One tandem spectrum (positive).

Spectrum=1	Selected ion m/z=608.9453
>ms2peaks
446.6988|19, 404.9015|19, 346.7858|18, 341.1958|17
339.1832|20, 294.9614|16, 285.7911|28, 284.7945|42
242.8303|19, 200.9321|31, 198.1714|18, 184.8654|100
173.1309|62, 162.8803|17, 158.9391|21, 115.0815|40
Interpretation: Reads as inorganic or metal-containing ion. (p = 0.65). Observed at 9.3 min.

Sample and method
MS platform: maXis
Run type: blank
Method: C18 reverse phase, ESI positive, maXis
Title: Sarcophyton coral samples from Palau
Accession: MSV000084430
